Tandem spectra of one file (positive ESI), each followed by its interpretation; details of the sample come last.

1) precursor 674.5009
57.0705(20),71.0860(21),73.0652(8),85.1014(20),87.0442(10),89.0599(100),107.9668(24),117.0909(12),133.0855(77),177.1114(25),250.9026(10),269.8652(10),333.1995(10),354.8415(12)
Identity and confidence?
Low-mass fragments fit 117.0909 C6H13O2+, 89.0599 C4H9O2+, 87.0442 C4H7O2+, 85.1014 C6H13+, 73.0652 C4H9O+, 71.0860 C5H11+, 57.0705 C4H9+. Often a marker: 89.0599 (polyethylene glycol unit); isomers are possible. No formula scored well. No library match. Elutes at 18.7 min.

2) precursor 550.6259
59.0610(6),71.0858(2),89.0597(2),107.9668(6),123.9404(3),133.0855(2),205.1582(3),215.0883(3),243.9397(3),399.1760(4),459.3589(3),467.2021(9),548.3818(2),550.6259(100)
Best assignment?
Low-mass fragments fit 89.0597 C4H9O2+, 71.0858 C5H11+, 59.0610 C2H7N2+. Often a marker: 89.0597 (polyethylene glycol unit); isomers are possible. No formula scored well. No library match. Elutes at 18.8 min.

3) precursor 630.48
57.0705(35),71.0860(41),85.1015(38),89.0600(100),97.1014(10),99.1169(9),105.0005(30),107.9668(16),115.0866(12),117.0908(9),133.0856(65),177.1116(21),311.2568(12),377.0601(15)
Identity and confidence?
Low-mass fragments fit 117.0908 C6H13O2+, 115.0866 C5H11N2O+, 99.1169 C7H15+, 97.1014 C7H13+, 89.0600 C4H9O2+, 85.1015 C6H13+, 71.0860 C5H11+, 57.0705 C4H9+. Often a marker: 89.0600 (polyethylene glycol unit); isomers are possible. No formula scored well. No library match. Elutes at 18.8 min.

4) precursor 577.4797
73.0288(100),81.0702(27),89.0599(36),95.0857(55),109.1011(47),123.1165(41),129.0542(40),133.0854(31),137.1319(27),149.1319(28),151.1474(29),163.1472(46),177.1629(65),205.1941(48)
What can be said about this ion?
Low-mass fragments fit 163.1472 C12H19+, 151.1474 C11H19+, 149.1319 C11H17+, 137.1319 C10H17+, 123.1165 C9H15+, 109.1011 C8H13+, 95.0857 C7H11+, 89.0599 C4H9O2+, 81.0702 C6H9+, 73.0288 C3H5O2+. Often a marker: 89.0599 (polyethylene glycol unit); isomers are possible. No formula scored well. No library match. Elutes at 18.8 min.

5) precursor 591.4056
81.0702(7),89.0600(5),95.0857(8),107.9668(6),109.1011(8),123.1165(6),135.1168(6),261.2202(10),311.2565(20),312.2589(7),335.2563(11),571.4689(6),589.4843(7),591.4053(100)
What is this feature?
Low-mass fragments fit 135.1168 C10H15+, 123.1165 C9H15+, 109.1011 C8H13+, 95.0857 C7H11+, 89.0600 C4H9O2+, 81.0702 C6H9+. Often a marker: 89.0600 (polyethylene glycol unit); isomers are possible. No formula scored well. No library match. Elutes at 18.9 min.

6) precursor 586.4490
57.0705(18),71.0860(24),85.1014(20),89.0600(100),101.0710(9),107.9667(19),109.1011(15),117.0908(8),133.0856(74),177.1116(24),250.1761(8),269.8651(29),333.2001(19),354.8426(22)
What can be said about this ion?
Low-mass fragments fit 117.0908 C6H13O2+, 109.1011 C8H13+, 101.0710 C4H9N2O+, 89.0600 C4H9O2+, 85.1014 C6H13+, 71.0860 C5H11+, 57.0705 C4H9+. Often a marker: 89.0600 (polyethylene glycol unit); isomers are possible. No formula scored well. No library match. Elutes at 18.9 min.

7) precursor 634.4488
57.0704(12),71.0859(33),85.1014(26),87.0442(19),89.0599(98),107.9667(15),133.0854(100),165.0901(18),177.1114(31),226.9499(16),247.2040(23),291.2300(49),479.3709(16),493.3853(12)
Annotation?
Low-mass fragments fit 89.0599 C4H9O2+, 87.0442 C4H7O2+, 85.1014 C6H13+, 71.0859 C5H11+, 57.0704 C4H9+. Often a marker: 89.0599 (polyethylene glycol unit); isomers are possible. No formula scored well. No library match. Elutes at 18.9 min.

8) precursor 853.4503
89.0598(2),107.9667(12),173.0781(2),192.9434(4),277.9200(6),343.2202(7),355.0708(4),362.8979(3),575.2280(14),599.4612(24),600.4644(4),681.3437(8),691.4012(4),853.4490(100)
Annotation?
Low-mass fragments fit 89.0598 C4H9O2+. No formula scored well. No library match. Elutes at 18.9 min.

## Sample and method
Organism or sample type: Nostoc punctiforme
MS platform: Q Exactive
Preparation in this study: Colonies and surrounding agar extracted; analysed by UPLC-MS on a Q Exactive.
This injection: strain: ATCC 29133 (PCC 73102); extract: agar surrounding colonies; genotype: pks2 knockout
Data set: Nostoc punctiforme ATCC 29133
Accession: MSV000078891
